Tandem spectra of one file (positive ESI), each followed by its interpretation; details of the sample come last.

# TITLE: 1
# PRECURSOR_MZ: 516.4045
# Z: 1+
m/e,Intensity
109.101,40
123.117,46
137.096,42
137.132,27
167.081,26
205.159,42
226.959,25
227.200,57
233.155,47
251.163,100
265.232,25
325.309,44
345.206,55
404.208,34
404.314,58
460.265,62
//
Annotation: Best ion formula, uncertain: C32H54NO4+. RT = 32.6 min.
Fragment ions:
109.101 C8H13+
123.117 C9H15+
137.096 C9H13O+
137.132 C10H17+
205.159 C14H21O+
227.200 C14H27O2+
233.155 C15H21O2+
251.163 C15H23O3+
325.309 C21H41O2+
345.206 C21H29O4+
404.314 C25H42NO3+

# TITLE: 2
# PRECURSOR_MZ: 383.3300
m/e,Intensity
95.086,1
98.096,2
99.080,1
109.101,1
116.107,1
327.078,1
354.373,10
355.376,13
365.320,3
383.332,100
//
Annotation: Best ion formula, uncertain: C27H43O+. A better scan would help confirm this. RT = 32.8 min

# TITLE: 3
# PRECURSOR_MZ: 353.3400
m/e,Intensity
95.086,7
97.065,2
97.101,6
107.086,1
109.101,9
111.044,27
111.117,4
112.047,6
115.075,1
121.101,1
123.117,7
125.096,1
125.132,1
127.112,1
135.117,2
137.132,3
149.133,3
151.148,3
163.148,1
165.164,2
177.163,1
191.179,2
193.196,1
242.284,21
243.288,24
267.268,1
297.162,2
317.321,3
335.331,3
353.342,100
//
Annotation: Low-mass fragments fit 165.164 C12H21+, 151.148 C11H19+, 149.133 C11H17+, 137.132 C10H17+, 135.117 C10H15+, 123.117 C9H15+, 111.117 C8H15+, 109.101 C8H13+, 97.101 C7H13+, 95.086 C7H11+. RT = 32.8 min

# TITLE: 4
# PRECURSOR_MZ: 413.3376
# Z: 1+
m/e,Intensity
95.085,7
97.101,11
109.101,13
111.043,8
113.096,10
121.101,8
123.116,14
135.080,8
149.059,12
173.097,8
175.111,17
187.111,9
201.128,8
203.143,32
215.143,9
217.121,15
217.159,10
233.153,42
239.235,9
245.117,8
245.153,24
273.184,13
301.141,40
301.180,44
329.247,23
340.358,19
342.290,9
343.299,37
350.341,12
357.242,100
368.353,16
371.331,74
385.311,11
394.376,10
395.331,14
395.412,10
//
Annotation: Low-mass fragments fit 123.116 C9H15+, 121.101 C9H13+, 109.101 C8H13+, 97.101 C7H13+, 95.085 C7H11+. RT = 32.9 min

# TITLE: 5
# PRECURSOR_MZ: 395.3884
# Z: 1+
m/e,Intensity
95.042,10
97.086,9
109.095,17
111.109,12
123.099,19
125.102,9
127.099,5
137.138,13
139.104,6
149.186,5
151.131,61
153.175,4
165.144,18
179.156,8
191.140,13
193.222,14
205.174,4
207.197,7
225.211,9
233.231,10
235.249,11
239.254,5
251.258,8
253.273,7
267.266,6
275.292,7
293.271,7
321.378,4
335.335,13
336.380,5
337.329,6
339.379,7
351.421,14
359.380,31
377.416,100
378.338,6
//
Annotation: Composition C26H51O2+; not identified further. A better scan would help confirm this. Much of the strong signal is not assigned to this ion. RT = 33.0 min

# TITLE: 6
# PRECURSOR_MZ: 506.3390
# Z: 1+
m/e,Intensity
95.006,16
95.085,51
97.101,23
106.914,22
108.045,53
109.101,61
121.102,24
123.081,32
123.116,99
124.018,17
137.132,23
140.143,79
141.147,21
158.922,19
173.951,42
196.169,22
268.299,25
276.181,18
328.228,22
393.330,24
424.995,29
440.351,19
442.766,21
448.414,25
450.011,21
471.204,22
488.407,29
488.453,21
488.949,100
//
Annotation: Best ion formula, uncertain: C29H49NO4P+. This ion alone may not settle the call. RT = 33.0 min.
Fragment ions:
95.085 C7H11+
97.101 C7H13+
109.101 C8H13+
123.081 C8H11O+
123.116 C9H15+
137.132 C10H17+
196.169 C12H22NO+
268.299 C18H38N+

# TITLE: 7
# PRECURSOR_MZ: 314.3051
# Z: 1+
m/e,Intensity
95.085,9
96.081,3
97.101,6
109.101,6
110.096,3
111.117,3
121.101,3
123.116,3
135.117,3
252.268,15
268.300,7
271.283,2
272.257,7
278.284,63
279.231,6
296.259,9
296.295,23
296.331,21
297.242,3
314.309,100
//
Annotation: Ion C19H40NO2+, likely [M+H]+ of C19H39NO2; structure open. RT = 33.1 min.
Fragment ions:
95.085 C7H11+
96.081 C6H10N+
97.101 C7H13+
109.101 C8H13+
110.096 C7H12N+
111.117 C8H15+
121.101 C9H13+
123.116 C9H15+
135.117 C10H15+
252.268 C17H34N+ loss of C2H6O2
268.300 C18H38N+ loss of CH2O2
272.257 C16H34NO2+ loss of C3H6
278.284 C19H36N+ loss of 2 H2O
296.295 C19H38NO+ loss of H2O

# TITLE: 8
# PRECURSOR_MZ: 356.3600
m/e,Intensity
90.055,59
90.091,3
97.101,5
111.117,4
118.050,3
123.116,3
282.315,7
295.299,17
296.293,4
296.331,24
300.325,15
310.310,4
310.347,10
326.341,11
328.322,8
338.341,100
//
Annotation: Low-mass fragments fit 97.101 C7H13+, 90.055 C3H8NO2+. RT = 33.2 min

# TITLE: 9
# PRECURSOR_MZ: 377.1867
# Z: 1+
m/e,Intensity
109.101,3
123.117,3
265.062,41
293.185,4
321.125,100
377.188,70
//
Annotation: Best ion formula, uncertain: C21H30O4P+. RT = 33.3 min.
Candidates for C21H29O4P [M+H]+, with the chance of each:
bis(4-tert-butylphenyl) methyl phosphate, COP(=O)(Oc1ccc(C(C)(C)C)cc1)Oc1ccc(C(C)(C)C)cc1, p=0.10
bis(2-tert-butylphenyl) methyl phosphate, COP(=O)(Oc1ccccc1C(C)(C)C)Oc1ccccc1C(C)(C)C, p=0.04
something else, p=0.86
Fragment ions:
265.062 C13H14O4P+
321.125 C17H22O4P+ loss of C4H8
377.188 C21H30O4P+ precursor

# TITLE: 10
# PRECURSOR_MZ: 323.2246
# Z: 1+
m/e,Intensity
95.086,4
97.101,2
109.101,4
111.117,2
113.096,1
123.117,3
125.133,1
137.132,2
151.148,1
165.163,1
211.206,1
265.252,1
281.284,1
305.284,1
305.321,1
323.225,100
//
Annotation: Ranked ion formulas (unconfirmed): C16H35O4S+ (78% of fragment height). If right, neutral C16H34O4S, [M+H]+. Assuming C16H35O4S+: assigned ions: 211.206 C14H27O+, 165.163 C12H21+, 151.148 C11H19+, 137.132 C10H17+, 125.133 C9H17+, 123.117 C9H15+, 113.096 C7H13O+, 111.117 C8H15+, 109.101 C8H13+, 97.101 C7H13+, 95.086 C7H11+. RT = 33.4 min

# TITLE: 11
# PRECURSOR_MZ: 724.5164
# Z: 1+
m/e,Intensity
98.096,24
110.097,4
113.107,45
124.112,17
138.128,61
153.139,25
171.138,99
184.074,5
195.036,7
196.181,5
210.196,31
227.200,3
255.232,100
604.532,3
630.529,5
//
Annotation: Low-mass fragments fit 153.139 C9H17N2+, 138.128 C9H16N+, 124.112 C8H14N+, 113.107 C6H13N2+, 98.096 C6H12N+. RT = 33.4 min

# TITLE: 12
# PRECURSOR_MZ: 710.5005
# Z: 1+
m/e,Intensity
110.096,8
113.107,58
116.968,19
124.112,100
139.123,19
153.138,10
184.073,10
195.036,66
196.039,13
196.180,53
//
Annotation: Low-mass fragments fit 153.138 C9H17N2+, 139.123 C8H15N2+, 124.112 C8H14N+, 113.107 C6H13N2+, 110.096 C7H12N+. RT = 33.4 min

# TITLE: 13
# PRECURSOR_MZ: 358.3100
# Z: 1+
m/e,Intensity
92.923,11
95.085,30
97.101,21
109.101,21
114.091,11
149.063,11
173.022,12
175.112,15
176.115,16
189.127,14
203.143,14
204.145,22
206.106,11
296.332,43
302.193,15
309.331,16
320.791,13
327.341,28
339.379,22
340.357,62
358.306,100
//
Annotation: Low-mass fragments fit 109.101 C8H13+, 97.101 C7H13+, 95.085 C7H11+. RT = 33.5 min

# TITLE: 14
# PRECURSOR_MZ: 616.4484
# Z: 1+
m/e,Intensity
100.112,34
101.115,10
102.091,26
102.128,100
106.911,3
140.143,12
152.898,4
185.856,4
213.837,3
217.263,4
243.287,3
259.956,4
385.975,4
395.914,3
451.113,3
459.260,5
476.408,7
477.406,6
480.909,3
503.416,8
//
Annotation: Low-mass fragments fit 140.143 C9H18N+, 102.128 C6H16N+, 102.091 C5H12NO+, 100.112 C6H14N+. RT = 33.5 min

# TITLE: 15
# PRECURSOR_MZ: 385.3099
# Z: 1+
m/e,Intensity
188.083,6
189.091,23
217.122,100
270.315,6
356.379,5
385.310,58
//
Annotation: Ranked ion formulas (unconfirmed): C26H41O2+ (60% of fragment height). Assuming C26H41O2+: peaks explained: 217.122 C14H17O2+, 189.091 C12H13O2+. RT = 33.6 min

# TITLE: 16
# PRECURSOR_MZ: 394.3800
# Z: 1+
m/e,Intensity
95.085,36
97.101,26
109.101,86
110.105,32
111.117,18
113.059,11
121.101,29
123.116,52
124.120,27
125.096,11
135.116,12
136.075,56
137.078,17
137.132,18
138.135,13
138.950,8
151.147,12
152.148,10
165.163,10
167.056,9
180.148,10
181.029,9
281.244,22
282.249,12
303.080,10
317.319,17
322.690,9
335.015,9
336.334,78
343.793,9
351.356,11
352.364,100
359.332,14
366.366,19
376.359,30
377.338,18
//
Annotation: Low-mass fragments fit 137.132 C10H17+, 135.116 C10H15+, 123.116 C9H15+, 121.101 C9H13+, 111.117 C8H15+, 109.101 C8H13+, 97.101 C7H13+, 95.085 C7H11+. RT = 33.6 min

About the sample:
Source: Homo sapiens
MS platform: LTQ Orbitrap Velos
Preparation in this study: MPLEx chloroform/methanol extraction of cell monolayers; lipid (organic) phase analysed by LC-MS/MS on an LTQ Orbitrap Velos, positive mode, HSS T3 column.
Time: 36 h
Material: primary human airway epithelial cells
Method: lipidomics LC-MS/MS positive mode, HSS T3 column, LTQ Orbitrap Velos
Treatment: mock infection
Project: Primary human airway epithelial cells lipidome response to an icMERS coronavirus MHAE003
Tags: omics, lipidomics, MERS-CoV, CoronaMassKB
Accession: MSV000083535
